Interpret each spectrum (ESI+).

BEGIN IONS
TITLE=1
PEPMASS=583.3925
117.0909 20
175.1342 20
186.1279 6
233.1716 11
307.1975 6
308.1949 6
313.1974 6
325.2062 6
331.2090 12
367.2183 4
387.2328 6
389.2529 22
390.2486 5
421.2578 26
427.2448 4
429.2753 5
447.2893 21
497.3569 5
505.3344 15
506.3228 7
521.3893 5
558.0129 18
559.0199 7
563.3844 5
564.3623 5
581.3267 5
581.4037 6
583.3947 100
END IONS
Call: Mass differences fit HF to 563.3844. tR 9.7 min.

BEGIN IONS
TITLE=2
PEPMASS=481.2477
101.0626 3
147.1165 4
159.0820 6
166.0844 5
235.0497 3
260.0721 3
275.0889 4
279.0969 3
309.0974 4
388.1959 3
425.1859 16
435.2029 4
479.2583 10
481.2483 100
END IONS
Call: Mass differences fit C4H8 to 425.1859. Small ions: 147.1165 C11H15+. tR 10.0 min.

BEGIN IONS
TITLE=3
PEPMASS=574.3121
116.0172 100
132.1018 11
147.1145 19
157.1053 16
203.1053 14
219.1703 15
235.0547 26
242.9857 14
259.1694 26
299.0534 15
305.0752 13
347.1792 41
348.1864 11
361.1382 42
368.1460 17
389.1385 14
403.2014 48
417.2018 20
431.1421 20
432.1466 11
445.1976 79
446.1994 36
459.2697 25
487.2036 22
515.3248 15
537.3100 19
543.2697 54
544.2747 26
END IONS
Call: Mass differences fit CH5N to 543.2697. tR 10.3 min.

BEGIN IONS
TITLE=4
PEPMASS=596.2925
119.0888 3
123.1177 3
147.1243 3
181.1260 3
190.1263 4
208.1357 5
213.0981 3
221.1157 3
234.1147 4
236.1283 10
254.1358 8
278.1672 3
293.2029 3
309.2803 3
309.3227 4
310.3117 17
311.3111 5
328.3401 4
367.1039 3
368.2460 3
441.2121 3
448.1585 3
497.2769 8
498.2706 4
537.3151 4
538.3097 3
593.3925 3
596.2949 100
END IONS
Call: Small ions: 147.1243 C5H15N4O+, 123.1177 C9H15+. tR 10.3 min.

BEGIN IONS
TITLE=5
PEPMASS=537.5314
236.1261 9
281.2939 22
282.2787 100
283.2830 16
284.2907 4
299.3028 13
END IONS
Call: [M+H]+ of C34H68N2O2; a weak lead is N-[2-(hexadecanoylamino)ethyl]hexadecanamide, CCCCCCCCCCCCCCCC(=O)NCCNC(=O)CCCCCCCCCCCCCCC or something close to it. This scan alone may not settle the call. tR 10.4 min.
Chance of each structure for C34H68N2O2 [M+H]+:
  N-[2-(hexadecanoylamino)ethyl]hexadecanamide, CCCCCCCCCCCCCCCC(=O)NCCNC(=O)CCCCCCCCCCCCCCC (61%)
  not listed (39%)

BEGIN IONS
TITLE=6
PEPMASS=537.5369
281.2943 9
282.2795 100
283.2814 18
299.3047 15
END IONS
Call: [M+H]+ of C34H68N2O2; a weak lead is N-[2-(hexadecanoylamino)ethyl]hexadecanamide, CCCCCCCCCCCCCCCC(=O)NCCNC(=O)CCCCCCCCCCCCCCC or something close to it. Class: Fatty Acyls. tR 10.4 min.
Chance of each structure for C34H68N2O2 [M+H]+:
  N-[2-(hexadecanoylamino)ethyl]hexadecanamide, CCCCCCCCCCCCCCCC(=O)NCCNC(=O)CCCCCCCCCCCCCCC (67%)
  not listed (33%)

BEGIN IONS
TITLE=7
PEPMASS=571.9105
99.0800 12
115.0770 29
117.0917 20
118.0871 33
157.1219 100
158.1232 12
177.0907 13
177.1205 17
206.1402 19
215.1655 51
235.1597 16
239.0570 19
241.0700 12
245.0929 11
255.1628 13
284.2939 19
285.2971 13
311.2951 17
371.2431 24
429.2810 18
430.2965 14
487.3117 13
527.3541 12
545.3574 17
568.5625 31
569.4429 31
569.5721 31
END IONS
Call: Small ions: 118.0871 C5H12NO2+, 117.0917 C6H13O2+. tR 10.4 min.

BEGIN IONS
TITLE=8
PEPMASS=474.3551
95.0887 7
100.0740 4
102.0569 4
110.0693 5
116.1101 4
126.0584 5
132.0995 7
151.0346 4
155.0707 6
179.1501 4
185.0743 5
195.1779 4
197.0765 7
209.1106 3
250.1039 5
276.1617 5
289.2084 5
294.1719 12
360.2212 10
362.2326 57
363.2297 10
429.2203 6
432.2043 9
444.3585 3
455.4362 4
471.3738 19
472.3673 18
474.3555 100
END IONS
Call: Best ion formula, uncertain: C29H48NO4+. This scan alone may not settle the call. tR 10.5 min.

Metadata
Species: Cutibacterium acnes
Instrument: maXis
Setting: anaerobic
Material: culture XAD16 extract
Method: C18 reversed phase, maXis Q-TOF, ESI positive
Strain: KPA171202
Medium: BHI with XAD16
Extract: methanol-water (4:1)
Treatment: monoculture
Dataset: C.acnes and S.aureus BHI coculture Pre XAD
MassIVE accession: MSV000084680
